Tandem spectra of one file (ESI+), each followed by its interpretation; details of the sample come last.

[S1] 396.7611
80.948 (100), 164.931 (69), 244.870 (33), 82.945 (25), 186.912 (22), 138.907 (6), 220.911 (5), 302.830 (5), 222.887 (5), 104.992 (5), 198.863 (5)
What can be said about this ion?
Likely inorganic or metal-containing ion. Confidence 0.65.

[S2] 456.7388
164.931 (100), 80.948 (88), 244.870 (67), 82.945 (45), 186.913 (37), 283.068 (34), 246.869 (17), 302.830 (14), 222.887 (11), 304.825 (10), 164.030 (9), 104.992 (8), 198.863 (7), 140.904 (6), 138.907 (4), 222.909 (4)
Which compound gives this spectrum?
Likely inorganic or metal-containing ion. Confidence 0.65.

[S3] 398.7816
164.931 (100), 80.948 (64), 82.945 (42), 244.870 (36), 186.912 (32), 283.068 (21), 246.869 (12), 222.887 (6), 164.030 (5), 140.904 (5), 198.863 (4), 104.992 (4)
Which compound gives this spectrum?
Likely inorganic or metal-containing ion. Confidence 0.80.

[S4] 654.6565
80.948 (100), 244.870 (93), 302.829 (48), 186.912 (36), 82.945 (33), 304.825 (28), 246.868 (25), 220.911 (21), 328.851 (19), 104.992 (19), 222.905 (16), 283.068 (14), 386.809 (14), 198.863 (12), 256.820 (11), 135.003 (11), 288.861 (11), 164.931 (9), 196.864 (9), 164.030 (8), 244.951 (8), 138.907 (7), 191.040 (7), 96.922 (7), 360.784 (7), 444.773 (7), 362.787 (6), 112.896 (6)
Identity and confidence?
Likely inorganic or metal-containing ion. Confidence 0.65.

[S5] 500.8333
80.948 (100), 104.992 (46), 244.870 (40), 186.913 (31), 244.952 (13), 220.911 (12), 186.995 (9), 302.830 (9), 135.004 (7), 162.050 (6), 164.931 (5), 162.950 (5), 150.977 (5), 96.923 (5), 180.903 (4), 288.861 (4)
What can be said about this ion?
Likely inorganic or metal-containing ion. Confidence 0.65.

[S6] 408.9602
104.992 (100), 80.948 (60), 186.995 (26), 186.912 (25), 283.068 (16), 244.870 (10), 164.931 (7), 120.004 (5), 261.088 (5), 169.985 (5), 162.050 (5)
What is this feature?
Reads as salt cluster ion (C8H12O8ClNa6+). Confidence 0.95.

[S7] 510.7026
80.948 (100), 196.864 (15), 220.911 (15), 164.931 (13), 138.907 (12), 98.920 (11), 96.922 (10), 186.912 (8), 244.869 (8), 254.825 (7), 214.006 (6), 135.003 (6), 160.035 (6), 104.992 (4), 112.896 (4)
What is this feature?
Likely inorganic or metal-containing ion. Confidence 0.65.

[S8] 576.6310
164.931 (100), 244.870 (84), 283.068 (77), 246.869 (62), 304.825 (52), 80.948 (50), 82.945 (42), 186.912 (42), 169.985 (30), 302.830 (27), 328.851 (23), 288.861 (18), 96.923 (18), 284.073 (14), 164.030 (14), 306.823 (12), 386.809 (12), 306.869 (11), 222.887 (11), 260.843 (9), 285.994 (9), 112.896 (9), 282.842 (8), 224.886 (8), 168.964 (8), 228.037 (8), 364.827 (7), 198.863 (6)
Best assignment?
Likely inorganic or metal-containing ion. Confidence 0.65.

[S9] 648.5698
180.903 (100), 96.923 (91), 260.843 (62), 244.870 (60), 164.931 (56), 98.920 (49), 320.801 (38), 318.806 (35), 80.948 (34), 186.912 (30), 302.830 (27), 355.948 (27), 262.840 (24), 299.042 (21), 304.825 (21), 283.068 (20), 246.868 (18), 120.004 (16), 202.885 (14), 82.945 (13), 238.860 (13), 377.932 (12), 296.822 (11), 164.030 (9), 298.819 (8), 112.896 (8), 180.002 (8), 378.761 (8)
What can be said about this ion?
Likely inorganic or metal-containing ion. Confidence 0.65.

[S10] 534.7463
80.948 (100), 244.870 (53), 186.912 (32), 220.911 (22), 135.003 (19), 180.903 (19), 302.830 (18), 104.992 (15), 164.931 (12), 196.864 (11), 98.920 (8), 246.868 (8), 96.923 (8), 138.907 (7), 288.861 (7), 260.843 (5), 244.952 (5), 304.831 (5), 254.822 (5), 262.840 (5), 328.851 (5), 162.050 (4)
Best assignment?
Likely inorganic or metal-containing ion. Confidence 0.65.

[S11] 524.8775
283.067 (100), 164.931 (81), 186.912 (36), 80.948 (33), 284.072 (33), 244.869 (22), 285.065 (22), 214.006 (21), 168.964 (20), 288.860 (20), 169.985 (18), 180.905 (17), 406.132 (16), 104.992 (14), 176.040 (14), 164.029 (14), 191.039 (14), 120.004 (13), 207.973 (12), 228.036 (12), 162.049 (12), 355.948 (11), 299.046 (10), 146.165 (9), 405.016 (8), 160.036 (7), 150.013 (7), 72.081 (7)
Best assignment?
Fragments with one fitting formula: 146.165 C7H20N3+, 72.081 C4H10N+. No formula scored well. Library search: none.

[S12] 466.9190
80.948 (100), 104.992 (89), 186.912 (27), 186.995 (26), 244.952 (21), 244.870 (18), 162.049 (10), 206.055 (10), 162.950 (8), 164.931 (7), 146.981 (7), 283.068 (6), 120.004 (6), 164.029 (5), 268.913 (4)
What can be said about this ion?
Reads as salt cluster ion (C8H12O8Cl2Na7+). Confidence 0.94.

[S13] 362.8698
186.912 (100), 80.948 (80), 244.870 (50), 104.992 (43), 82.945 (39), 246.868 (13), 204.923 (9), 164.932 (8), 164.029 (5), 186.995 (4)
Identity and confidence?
Likely inorganic or metal-containing ion. Confidence 0.65.

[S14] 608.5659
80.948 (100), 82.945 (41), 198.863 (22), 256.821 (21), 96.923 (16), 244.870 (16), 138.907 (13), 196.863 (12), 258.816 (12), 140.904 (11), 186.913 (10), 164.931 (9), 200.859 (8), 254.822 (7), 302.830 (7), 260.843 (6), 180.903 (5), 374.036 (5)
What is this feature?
Likely inorganic or metal-containing ion. Confidence 0.80.

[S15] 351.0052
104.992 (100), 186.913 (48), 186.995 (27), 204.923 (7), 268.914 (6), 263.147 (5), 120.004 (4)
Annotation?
Best ion formula, uncertain: C11H16N2O3PS3+. Confidence 0.76.

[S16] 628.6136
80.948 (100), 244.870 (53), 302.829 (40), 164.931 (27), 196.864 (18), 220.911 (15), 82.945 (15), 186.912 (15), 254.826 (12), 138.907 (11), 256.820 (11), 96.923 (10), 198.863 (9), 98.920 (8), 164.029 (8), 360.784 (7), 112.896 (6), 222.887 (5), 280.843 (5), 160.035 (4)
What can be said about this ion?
Likely inorganic or metal-containing ion. Confidence 0.65.

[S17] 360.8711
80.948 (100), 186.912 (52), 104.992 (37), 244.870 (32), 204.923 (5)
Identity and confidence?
Likely inorganic or metal-containing ion. Confidence 0.80.

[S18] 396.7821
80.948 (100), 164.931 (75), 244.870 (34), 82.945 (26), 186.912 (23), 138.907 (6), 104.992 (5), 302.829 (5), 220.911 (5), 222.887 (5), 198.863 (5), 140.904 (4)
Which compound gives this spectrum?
Likely inorganic or metal-containing ion. Confidence 0.80.

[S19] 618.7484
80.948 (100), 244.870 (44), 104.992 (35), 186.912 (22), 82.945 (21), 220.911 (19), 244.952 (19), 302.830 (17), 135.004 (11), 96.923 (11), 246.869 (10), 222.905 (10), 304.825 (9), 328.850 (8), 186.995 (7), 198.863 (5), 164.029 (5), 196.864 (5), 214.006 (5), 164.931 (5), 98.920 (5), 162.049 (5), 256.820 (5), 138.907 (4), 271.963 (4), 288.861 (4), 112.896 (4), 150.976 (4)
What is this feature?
Likely inorganic or metal-containing ion. Confidence 0.65.

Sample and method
Source given for the study: Rattus norvegicus
Acquired on: Thermo Q Exactive HF-X Orbitrap
Method: positive ion mode, reversed phase HSS T3
This injection: material: Rat H9C2 cell line; chromatography: Reversed phase; ACQUITY UPLC HSS T3 (100 x 2.1mm,1.8um)
Dataset: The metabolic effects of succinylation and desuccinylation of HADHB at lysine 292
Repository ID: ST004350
